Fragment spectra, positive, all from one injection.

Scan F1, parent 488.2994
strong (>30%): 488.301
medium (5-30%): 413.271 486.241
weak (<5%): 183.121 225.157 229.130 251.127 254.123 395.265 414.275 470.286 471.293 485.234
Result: [M+Na]+ of C26H43NO6; a weak lead is glycocholic acid, CC(CCC(=O)NCC(=O)O)C1CCC2C3C(O)CC4CC(O)CCC4(C)C3CC(O)C12C or something close to it. Class: Steroids and steroid derivatives. RT 3.0 min.
Peaks: m/z 413.271 C26H37O4+ (loss of H6NNaO2) | m/z 470.286 C26H41NNaO5+ (loss of H2O) | m/z 471.293 C26H42NNaO5+• | m/z 488.301 C26H43NNaO6+ precursor

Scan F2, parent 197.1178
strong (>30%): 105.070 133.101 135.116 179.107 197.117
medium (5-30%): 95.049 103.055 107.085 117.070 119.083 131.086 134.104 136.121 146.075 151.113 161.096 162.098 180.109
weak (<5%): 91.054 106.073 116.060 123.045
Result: [M+H]+ of C11H16O3, probably Loliolide, CC1(C)CC(O)CC2(C)OC(=O)C=C12. Class: Benzofurans. RT 2.8 min.
Candidates for C11H16O3 [M+H]+, with the chance of each: Loliolide, CC1(C)CC(O)CC2(C)OC(=O)C=C12: 82% | not listed: 18%
Peaks: m/z 91.054 C7H7+ | m/z 95.049 C6H7O+ | m/z 103.055 C8H7+ (loss of C3H10O3) | m/z 105.070 C8H9+ (loss of C3H8O3) | m/z 107.085 C8H11+ (loss of C3H6O3) | m/z 117.070 C9H9+ (loss of C2H8O3) | m/z 131.086 C10H11+ (loss of CH6O3) | m/z 133.101 C10H13+ (loss of CH2O2 + H2O) | m/z 135.116 C10H15+ (loss of CH2O3) | m/z 161.096 C11H13O+ (loss of 2 H2O) | m/z 179.107 C11H15O2+ (loss of H2O) | m/z 197.117 C11H17O3+ precursor

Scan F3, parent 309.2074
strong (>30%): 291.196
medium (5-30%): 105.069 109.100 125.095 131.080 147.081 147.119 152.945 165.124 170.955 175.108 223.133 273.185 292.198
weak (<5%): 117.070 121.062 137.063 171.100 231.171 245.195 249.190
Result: Ion formula probably C18H29O4+. RT 4.3 min.
Peaks: m/z 105.069 C8H9+ | m/z 147.081 C10H11O+ | m/z 223.133 C13H19O3+ (loss of C5H10O) | m/z 273.185 C18H25O2+ (loss of 2 H2O) | m/z 291.196 C18H27O3+ (loss of H2O)

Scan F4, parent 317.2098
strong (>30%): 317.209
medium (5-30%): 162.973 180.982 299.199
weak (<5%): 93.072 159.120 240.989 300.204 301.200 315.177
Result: Ion C18H30NaO3+, likely [M+Na]+ of C18H30O3; structure open. RT 4.7 min.

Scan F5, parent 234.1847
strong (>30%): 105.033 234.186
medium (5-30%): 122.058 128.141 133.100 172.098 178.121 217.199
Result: Composition C15H24NO+; not identified further. Class: Benzene and substituted derivatives. A better scan would help confirm this. RT 4.5 min.
Peaks: m/z 105.033 C7H5O+ | m/z 133.100 C10H13+ | m/z 234.186 C15H24NO+ precursor

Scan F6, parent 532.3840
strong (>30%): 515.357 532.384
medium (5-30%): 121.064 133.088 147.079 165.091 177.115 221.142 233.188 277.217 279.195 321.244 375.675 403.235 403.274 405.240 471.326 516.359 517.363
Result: [M+NH4]+ of C28H50O8, probably CC(C)(C)CC(C)(C)c1ccc(OCCOCCOCCOCCOCCOCCOCCO)cc1. Class: Benzene and substituted derivatives. RT 5.5 min.
Candidates for C28H50O8 [M+NH4]+, with the chance of each: CC(C)(C)CC(C)(C)c1ccc(OCCOCCOCCOCCOCCOCCOCCO)cc1: 75% | CCCCCC(C)(C)c1ccc(OCCOCCOCCOCCOCCOCCOCCO)cc1: 4% | not listed: 21%
Peaks: m/z 121.064 C8H9O+ | m/z 147.079 C10H11O+ | m/z 165.091 C10H13O2+ | m/z 233.188 C16H25O+ | m/z 277.217 C18H29O2+ | m/z 279.195 C17H27O3+ | m/z 515.357 C28H51O8+ (loss of NH3) | m/z 532.384 C28H54NO8+ precursor

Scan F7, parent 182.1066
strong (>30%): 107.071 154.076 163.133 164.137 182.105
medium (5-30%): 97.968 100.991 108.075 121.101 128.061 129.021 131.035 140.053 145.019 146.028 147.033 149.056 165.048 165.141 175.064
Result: Mass differences fit C2H4 to 154.076. By mass alone: 121.101 C9H13+. No formula scored well. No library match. RT 2.8 min.

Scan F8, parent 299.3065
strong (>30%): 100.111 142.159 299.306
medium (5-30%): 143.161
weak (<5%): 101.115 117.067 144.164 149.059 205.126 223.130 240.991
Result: Tentatively N,N-dibutyl-2-(dibutylamino)acetamide, CCCCN(CCCC)CC(=O)N(CCCC)CCCC (C18H38N2O, [M+H]+). Class: Carboxylic acids and derivatives. RT 3.4 min.
Candidates for C18H38N2O [M+H]+, with the chance of each: N,N-dibutyl-2-(dibutylamino)acetamide, CCCCN(CCCC)CC(=O)N(CCCC)CCCC: 54% | not listed: 46%
Peaks: m/z 100.111 C6H14N+ | m/z 142.159 C9H20N+ | m/z 299.306 C18H39N2O+ precursor

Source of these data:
Source: Cyanobacteria
MS platform: maXis
Dataset: Cyanobacteria Plate 32 33 34
Accession: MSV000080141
